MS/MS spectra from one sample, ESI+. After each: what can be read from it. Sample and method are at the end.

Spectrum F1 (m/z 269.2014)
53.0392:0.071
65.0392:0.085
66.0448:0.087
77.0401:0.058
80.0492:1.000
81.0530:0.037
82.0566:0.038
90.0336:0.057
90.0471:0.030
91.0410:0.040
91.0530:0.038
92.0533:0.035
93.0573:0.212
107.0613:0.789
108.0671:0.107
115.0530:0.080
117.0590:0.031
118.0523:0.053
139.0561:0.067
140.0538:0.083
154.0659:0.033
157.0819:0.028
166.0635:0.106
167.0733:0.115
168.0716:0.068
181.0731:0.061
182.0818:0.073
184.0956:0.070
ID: Likely 6PPD, CC(C)CC(C)Nc1ccc(Nc2ccccc2)cc1 (C18H24N2, [M+H]+). (p = 0.89). RT = 1.8 min.
Chance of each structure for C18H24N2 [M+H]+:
  6PPD, CC(C)CC(C)Nc1ccc(Nc2ccccc2)cc1, p=0.89
  4-N-hexan-2-yl-1-N-phenylbenzene-1,4-diamine, CCCCC(C)Nc1ccc(Nc2ccccc2)cc1, p=0.04
  not listed, p=0.07
Fragment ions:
  53.0392: C4H5+
  65.0392: C5H5+
  80.0492: C5H6N+ loss of C13H19N
  90.0336: C6H4N+ loss of C12H21N
  107.0613: C6H7N2+ loss of C12H18
  115.0530: C9H7+ loss of C9H18N2

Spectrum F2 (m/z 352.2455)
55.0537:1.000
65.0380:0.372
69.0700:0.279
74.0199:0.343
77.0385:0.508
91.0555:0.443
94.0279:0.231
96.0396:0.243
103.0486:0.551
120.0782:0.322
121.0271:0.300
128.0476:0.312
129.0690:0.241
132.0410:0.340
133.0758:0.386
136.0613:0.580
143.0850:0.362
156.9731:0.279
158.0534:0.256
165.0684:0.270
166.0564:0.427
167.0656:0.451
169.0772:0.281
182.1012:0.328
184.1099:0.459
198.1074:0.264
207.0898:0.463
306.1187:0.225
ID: Small ions: 103.0486 C3H7N2O2+, 77.0385 C6H5+, 69.0700 C5H9+, 55.0537 C4H7+. No formula scored well. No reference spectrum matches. RT = 1.6 min

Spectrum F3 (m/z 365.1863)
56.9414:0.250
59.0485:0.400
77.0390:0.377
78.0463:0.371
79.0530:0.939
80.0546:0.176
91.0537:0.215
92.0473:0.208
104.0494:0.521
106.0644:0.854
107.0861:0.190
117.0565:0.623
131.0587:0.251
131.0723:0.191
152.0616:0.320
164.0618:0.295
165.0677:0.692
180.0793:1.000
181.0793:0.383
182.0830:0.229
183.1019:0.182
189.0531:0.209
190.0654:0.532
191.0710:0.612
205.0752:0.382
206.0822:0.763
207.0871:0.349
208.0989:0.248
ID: Likely formula C22H24N2O3 ([M+H]+, ion C22H25N2O3+). This scan alone may not settle the call. (p = 0.88). RT = 1.6 min.
Fragment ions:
  59.0485: C3H7O+
  77.0390: C6H5+
  79.0530: C6H7+
  91.0537: C7H7+
  104.0494: C7H6N+
  106.0644: C7H8N+
  107.0861: C8H11+
  131.0587: C8H7N2+
  165.0677: C13H9+
  180.0793: C13H10N+ loss of C9H15NO3
  183.1019: C10H15O3+ loss of C12H10N2
  189.0531: C11H9O3+ loss of C11H16N2
  190.0654: C14H8N+ loss of C8H17NO3
  191.0710: C11H11O3+ loss of C11H14N2
  205.0752: C14H9N2+ loss of C8H16O3
  206.0822: C11H12NO3+ loss of C11H13N

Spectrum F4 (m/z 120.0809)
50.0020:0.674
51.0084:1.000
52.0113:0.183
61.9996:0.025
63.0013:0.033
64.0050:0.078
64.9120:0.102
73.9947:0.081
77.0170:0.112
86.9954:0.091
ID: Best ion formula, uncertain: C8H10N+. This scan alone may not settle the call. Much of the strong signal is not assigned to this ion. RT = 1.5 min

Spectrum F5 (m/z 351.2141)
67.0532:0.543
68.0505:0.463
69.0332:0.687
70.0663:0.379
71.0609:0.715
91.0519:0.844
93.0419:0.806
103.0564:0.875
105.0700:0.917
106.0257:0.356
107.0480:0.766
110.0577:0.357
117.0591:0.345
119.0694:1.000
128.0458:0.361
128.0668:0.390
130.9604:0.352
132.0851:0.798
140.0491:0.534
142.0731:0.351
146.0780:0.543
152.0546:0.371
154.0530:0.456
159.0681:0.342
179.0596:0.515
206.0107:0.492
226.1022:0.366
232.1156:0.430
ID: Small ions: 119.0694 C5H11O3+, 105.0700 C8H9+, 71.0609 C3H7N2+, 70.0663 C4H8N+, 68.0505 C4H6N+. Often a marker: 70.0663 (proline immonium); isomers are possible. No formula scored well. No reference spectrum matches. RT = 1.6 min

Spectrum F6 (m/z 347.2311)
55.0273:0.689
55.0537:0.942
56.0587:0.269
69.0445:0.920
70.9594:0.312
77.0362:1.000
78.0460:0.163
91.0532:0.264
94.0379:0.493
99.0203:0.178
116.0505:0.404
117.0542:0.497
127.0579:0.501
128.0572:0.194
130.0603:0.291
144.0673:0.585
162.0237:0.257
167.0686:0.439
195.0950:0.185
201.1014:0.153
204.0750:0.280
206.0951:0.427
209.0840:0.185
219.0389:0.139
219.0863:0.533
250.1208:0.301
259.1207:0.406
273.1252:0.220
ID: Small ions: 117.0542 C5H9O3+, 69.0445 C3H5N2+, 55.0537 C4H7+, 55.0273 C2H3N2+. No formula scored well. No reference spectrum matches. RT = 1.7 min

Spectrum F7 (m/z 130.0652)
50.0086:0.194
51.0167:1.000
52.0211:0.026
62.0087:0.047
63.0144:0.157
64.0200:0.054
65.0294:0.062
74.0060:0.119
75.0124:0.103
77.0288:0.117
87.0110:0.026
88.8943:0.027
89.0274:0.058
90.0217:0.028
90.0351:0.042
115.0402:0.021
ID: Best ion formula, uncertain: C9H8N+. Much of the strong signal is not assigned to this ion. RT = 1.6 min

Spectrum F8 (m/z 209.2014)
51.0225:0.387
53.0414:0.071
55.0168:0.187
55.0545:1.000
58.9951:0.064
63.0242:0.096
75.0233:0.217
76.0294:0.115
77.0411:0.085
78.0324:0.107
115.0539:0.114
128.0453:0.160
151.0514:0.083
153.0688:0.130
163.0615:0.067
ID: The ion is C13H25N2+. This scan alone may not settle the call. (p = 0.96). RT = 1.5 min.
Chance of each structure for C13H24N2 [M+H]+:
  N,N'-dicyclohexylmethanimidamide, C(=NC1CCCCC1)NC1CCCCC1, p=0.11
  not listed, p=0.89
Fragment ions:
  51.0225: C4H3+ loss of C9H22N2
  55.0545: C4H7+ loss of C9H18N2
  63.0242: C5H3+ loss of C8H22N2
  78.0324: C5H4N+ loss of C8H21N

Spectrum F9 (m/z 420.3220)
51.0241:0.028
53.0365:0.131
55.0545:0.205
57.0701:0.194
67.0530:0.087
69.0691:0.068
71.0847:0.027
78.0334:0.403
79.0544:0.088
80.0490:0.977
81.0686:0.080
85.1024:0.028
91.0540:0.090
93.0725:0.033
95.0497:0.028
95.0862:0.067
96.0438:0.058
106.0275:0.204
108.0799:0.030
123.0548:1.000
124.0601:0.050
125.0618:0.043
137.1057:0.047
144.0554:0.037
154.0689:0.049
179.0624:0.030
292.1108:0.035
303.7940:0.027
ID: Small ions: 95.0862 C7H11+, 91.0540 C7H7+, 79.0544 C6H7+, 69.0691 C5H9+, 57.0701 C4H9+, 55.0545 C4H7+. Formula candidates: C24H42N3O3+ (score 0.12, explains 84%). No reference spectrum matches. RT = 1.7 min

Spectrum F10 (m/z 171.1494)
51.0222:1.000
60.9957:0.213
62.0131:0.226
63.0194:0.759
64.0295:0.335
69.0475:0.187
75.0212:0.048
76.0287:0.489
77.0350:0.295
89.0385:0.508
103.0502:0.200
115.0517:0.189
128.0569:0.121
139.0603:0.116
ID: Best ion formula, uncertain: C9H19N2O+. This scan alone may not settle the call. Much of the strong signal is not assigned to this ion. RT = 1.6 min

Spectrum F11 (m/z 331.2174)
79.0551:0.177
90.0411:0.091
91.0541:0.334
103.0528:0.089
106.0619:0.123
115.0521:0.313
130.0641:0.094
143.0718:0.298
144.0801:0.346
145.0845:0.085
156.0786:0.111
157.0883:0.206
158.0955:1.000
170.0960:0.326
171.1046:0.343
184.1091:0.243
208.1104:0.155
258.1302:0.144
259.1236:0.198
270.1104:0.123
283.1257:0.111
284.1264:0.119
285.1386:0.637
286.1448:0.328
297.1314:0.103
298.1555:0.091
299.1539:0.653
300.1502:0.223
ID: Best ion formula, uncertain: C23H27N2+. This scan alone may not settle the call. (p = 0.79). RT = 1.7 min.
Fragment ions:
  79.0551: C6H7+
  91.0541: C7H7+
  103.0528: C8H7+
  130.0641: C9H8N+
  144.0801: C10H10N+ loss of C13H17N
  158.0955: C11H12N+ loss of C12H15N
  170.0960: C12H12N+ loss of C11H15N
  208.1104: C15H14N+ loss of C8H13N
  259.1236: C18H15N2+ loss of C5H12

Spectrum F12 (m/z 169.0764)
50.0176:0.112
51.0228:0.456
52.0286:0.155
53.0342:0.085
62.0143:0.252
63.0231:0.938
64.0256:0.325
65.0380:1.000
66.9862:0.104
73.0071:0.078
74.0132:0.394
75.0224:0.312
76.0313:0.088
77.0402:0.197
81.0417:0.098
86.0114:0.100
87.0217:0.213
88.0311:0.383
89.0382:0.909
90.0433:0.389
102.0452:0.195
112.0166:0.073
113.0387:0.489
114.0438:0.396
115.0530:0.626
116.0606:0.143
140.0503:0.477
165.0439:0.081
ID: [M+H]+ of C11H8N2; best candidate, uncertain: Norharman, c1ccc2c(c1)[nH]c1cnccc12. (p = 0.52). RT = 1.6 min.
Chance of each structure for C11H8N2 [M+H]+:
  Norharman, c1ccc2c(c1)[nH]c1cnccc12, p=0.52
  C1=Cc2c[nH]c3cccc(c23)C=N1, p=0.04
  not listed, p=0.44
Fragment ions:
  51.0228: C4H3+ loss of C7H6N2
  63.0231: C5H3+ loss of C6H6N2
  65.0380: C5H5+ loss of C6H4N2
  89.0382: C7H5+ loss of C4H4N2
  113.0387: C9H5+ loss of C2H4N2
  115.0530: C9H7+ loss of C2H2N2
  140.0503: C10H6N+ loss of CH3N

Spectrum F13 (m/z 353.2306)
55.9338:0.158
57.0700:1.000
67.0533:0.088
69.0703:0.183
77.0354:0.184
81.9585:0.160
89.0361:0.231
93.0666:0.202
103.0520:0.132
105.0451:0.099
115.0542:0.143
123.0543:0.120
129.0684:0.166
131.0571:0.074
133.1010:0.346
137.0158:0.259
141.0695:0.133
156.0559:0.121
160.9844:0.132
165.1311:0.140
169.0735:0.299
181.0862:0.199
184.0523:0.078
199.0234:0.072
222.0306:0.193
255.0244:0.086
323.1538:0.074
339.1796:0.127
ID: Best ion formula, uncertain: C20H33O5+. Much of the strong signal is not assigned to this ion. RT = 1.7 min

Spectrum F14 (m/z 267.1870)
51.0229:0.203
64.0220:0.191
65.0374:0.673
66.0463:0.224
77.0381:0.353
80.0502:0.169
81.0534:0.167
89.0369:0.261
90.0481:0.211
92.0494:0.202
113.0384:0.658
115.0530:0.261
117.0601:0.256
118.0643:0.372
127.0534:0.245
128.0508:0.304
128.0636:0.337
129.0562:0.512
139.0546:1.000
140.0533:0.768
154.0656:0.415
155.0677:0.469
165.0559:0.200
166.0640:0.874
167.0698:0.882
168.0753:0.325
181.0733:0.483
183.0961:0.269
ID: Probably not a sample metabolite as such: calcium adduct ion, CaC14H29NO+. (p = 0.55). RT = 1.8 min

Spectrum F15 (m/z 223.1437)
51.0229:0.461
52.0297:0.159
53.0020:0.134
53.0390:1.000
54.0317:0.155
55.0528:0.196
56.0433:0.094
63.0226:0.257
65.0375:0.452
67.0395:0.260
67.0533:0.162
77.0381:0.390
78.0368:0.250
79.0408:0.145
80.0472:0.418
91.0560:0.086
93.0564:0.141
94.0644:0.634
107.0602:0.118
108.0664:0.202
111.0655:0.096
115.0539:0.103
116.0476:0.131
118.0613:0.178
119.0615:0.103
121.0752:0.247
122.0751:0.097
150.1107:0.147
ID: Best ion formula, uncertain: C12H19N2O2+. (p = 0.75). RT = 1.6 min.
Fragment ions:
  51.0229: C4H3+ loss of C8H16N2O2
  53.0020: C3HO+ loss of C9H18N2O
  53.0390: C4H5+ loss of C8H14N2O2
  55.0528: C4H7+ loss of C8H12N2O2
  63.0226: C5H3+ loss of C7H16N2O2
  65.0375: C5H5+ loss of C7H14N2O2
  67.0533: C5H7+ loss of C7H12N2O2
  77.0381: C6H5+ loss of C6H14N2O2
  94.0644: C6H8N+ loss of C6H11NO2
  107.0602: C6H7N2+ loss of C6H12O2
  115.0539: C9H7+ loss of C3H12N2O2
  116.0476: C8H6N+ loss of C4H13NO2
  119.0615: C7H7N2+ loss of C5H12O2
  121.0752: C7H9N2+ loss of C5H10O2

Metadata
Species: Antarctic bacteria
Mass spectrometer: Agilent QTOF
Medium: IMA
Dataset: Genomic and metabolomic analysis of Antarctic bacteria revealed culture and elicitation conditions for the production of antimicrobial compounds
Tags: Metabolome, Antarctic, Bacteria
